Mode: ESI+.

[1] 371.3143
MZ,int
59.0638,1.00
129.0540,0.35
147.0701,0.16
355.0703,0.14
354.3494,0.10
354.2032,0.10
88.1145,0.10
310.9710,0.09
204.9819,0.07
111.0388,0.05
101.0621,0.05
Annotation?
Tentative composition C22H43O4+. The call may need more than this one scan. Eluted at 3.5 min.

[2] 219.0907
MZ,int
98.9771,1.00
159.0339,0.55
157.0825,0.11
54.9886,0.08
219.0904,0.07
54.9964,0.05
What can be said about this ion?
Likely metal adduct ion. Eluted at 3.6 min.

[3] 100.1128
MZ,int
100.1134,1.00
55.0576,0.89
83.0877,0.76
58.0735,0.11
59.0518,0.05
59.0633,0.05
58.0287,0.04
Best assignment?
The ion is C6H14N+. Eluted at 3.4 min.

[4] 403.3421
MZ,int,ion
385.3315,1.00,C23H45O4+ (loss of H2O)
71.0869,0.06,
320.1591,0.04,
71.0503,0.04,C4H7O+
Identity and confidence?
Tentatively [3-hydroxy-2,2-bis(hydroxymethyl)propyl] octadecanoate, CCCCCCCCCCCCCCCCCC(=O)OCC(CO)(CO)CO or a related isomer (C23H46O5, [M+H]+). Likely class: Fatty Acyls. Eluted at 3.4 min.
Chance of each structure for C23H46O5 [M+H]+: [3-hydroxy-2,2-bis(hydroxymethyl)propyl] octadecanoate, CCCCCCCCCCCCCCCCCC(=O)OCC(CO)(CO)CO, p=0.22 | CC(CCC(C(=O)OCC(CO)(CO)CO)C(C)CC(C)(C)C)CC(C)(C)C, p=0.06 | none of these, p=0.72

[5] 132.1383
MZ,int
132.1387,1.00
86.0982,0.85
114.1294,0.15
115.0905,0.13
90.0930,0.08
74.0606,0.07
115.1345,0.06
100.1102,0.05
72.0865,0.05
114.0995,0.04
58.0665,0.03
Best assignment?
The ion is C7H18NO+. This scan alone may not settle the call. Eluted at 3.3 min.

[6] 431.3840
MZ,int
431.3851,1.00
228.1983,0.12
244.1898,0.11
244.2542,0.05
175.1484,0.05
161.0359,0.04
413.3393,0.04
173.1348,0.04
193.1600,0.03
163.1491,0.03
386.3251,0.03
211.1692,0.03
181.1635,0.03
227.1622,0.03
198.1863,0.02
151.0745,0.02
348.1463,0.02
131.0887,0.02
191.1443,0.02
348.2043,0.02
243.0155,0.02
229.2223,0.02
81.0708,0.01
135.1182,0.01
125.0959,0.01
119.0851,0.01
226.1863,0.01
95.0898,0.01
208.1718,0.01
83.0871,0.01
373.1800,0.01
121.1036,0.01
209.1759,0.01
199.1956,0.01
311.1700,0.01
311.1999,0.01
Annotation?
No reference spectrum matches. Formula: undetermined. Neutral losses: C2H7N to 386.3251. By mass alone: 163.1491 C12H19+, 135.1182 C10H15+, 81.0708 C6H9+. Eluted at 3.3 min.

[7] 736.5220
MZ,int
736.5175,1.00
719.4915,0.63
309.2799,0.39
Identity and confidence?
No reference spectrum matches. Tentative formulas, best first: C40H76NNaO7P+ (96% of fragment height). Eluted at 3.0 min.

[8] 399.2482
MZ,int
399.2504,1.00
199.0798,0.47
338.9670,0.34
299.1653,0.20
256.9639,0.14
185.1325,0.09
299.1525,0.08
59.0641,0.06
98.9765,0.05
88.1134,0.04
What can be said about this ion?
The ion is C18H40O7P+. This scan alone may not settle the call. Eluted at 3.4 min.

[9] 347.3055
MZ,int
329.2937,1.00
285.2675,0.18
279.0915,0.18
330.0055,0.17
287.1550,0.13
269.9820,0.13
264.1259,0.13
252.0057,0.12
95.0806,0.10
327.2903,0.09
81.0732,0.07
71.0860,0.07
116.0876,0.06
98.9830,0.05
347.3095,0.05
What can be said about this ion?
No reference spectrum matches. Tentative formulas, best first: C22H39N2O+ (24% of fragment height). The first would be C22H38N2O as [M+H]+. If C22H39N2O+: fragments: 329.2937 C22H37N2+, 71.0860 C5H11+. Eluted at 3.1 min.

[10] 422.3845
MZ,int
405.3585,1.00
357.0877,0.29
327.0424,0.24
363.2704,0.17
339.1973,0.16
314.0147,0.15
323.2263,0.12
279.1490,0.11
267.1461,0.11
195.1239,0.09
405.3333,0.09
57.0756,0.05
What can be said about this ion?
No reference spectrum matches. Formula: undetermined. Neutral losses: NH3 to 405.3585. Eluted at 3.1 min.

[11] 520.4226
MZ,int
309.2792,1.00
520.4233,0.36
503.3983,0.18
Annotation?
The ion is C28H58NO7+. This scan alone may not settle the call. Some main peaks are unassigned, so the spectrum may be mixed. Eluted at 3.0 min.

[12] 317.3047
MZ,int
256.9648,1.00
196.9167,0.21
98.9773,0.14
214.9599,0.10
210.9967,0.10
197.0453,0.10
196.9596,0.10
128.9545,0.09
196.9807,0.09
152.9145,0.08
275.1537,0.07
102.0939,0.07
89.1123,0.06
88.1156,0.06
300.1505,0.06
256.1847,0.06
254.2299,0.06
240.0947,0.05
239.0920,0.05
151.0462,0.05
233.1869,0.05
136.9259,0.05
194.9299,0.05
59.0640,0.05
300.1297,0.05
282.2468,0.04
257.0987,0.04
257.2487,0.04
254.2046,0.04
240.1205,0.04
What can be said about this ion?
Tentative composition C19H41O3+. Eluted at 3.3 min.

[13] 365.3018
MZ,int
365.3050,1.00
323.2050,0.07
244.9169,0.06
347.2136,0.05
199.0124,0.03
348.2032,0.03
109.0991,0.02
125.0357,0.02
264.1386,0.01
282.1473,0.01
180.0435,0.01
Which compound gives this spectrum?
Tentative composition C21H42NaO3+. Another ion of the same compound would help confirm this. Eluted at 3.5 min.

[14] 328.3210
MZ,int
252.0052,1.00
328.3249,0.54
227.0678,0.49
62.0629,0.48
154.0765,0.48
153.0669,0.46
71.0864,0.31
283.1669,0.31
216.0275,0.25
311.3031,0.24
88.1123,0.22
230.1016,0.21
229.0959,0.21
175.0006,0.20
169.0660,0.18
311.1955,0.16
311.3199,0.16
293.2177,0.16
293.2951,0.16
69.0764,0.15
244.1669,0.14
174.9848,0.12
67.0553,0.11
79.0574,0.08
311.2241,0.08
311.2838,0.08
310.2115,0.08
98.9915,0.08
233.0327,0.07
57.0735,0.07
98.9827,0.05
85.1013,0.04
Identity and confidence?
Tentative composition C20H42NO2+. Eluted at 3.2 min.

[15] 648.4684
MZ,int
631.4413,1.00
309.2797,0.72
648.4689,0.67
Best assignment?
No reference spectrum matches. Formula: undetermined. Neutral losses: NH3 to 631.4413. Eluted at 3.1 min.

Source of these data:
This injection: run type: pooled QC; method: positive ion mode
Data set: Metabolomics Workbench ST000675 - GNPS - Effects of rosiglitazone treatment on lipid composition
